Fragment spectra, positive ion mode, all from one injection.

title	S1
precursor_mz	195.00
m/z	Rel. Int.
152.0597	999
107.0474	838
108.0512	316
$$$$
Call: Likely inorganic or metal-containing ion. A better scan would help confirm this. Confidence 0.78. Retention time: 2.8 min.

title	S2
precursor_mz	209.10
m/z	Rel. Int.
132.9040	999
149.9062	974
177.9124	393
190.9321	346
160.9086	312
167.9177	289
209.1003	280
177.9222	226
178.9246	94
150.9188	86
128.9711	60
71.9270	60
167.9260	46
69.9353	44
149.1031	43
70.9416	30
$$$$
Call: Likely inorganic or metal-containing ion. Confidence 0.80. Retention time: 2.8 min.

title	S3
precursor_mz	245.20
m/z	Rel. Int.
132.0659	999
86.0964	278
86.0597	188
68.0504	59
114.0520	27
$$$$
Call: Likely inorganic or metal-containing ion. A better scan would help confirm this. Confidence 0.78. Retention time: 2.8 min.

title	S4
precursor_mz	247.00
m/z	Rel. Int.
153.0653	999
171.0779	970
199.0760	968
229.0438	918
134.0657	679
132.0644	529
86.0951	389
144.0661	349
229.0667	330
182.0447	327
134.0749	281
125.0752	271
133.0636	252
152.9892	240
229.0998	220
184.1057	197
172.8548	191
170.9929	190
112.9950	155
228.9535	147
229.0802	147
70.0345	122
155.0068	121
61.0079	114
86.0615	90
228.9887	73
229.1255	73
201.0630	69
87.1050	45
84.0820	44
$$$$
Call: Likely inorganic or metal-containing ion. A better scan would help confirm this. Confidence 0.78. Retention time: 2.8 min.

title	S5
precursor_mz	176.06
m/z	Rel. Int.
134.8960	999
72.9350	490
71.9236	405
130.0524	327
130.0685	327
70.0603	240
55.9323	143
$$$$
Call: Likely inorganic or metal-containing ion. A better scan would help confirm this. Confidence 0.78. Retention time: 2.8 min.

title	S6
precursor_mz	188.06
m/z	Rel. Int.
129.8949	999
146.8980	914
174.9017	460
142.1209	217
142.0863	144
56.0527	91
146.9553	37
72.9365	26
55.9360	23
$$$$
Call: Likely inorganic or metal-containing ion. Confidence 0.80. Retention time: 2.8 min.

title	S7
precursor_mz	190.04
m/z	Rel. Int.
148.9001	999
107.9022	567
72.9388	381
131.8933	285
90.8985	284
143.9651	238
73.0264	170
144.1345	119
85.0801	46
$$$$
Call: Likely inorganic or metal-containing ion. Confidence 0.80. Retention time: 2.8 min.

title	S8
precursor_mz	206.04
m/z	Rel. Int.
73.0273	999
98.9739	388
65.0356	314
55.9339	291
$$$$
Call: Likely inorganic or metal-containing ion. A better scan would help confirm this. Confidence 0.78. Retention time: 2.8 min.

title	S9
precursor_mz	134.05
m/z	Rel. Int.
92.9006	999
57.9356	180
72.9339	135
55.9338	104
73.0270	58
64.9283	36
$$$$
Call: Likely inorganic or metal-containing ion. Confidence 0.80. Retention time: 2.8 min.

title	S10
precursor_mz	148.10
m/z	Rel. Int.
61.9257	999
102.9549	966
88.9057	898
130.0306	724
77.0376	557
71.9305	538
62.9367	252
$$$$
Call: Likely inorganic or metal-containing ion. A better scan would help confirm this. Confidence 0.78. Retention time: 2.8 min.

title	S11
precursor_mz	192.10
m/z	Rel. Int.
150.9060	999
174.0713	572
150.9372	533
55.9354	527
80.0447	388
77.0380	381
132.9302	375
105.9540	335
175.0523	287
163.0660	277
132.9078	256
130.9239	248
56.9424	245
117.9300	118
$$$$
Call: Likely inorganic or metal-containing ion. A better scan would help confirm this. Confidence 0.78. Retention time: 2.8 min.

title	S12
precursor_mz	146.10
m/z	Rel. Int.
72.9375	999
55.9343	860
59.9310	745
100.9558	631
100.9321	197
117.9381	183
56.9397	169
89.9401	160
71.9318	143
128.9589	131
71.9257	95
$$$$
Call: Likely inorganic or metal-containing ion. Confidence 0.80. The spectrum may be mixed. Retention time: 2.8 min.

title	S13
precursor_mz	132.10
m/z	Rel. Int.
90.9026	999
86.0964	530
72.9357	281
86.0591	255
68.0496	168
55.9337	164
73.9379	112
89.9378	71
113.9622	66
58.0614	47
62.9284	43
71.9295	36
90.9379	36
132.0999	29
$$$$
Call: Unknown. The spectrum may be mixed. Retention time: 2.8 min.

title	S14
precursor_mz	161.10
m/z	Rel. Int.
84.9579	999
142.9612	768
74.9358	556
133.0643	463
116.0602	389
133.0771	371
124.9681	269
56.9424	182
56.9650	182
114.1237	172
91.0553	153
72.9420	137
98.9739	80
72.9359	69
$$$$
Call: Likely inorganic or metal-containing ion. A better scan would help confirm this. Confidence 0.78. Retention time: 2.8 min.

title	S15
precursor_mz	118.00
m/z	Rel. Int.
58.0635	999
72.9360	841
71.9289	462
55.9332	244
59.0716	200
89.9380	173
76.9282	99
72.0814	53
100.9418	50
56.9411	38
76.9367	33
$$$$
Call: Likely inorganic or metal-containing ion. Confidence 0.80. Retention time: 2.8 min.

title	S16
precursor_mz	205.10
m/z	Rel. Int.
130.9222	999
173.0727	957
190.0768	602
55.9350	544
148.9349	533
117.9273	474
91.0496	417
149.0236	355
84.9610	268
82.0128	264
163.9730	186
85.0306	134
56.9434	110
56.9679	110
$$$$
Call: Likely inorganic or metal-containing ion. A better scan would help confirm this. Confidence 0.78. Retention time: 2.8 min.

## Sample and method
Organism or sample type: Mus musculus
MS platform: ABI Sciex 5600 TripleTOF
Treatment: untreated control
Material: serum
Genotype: wild type
This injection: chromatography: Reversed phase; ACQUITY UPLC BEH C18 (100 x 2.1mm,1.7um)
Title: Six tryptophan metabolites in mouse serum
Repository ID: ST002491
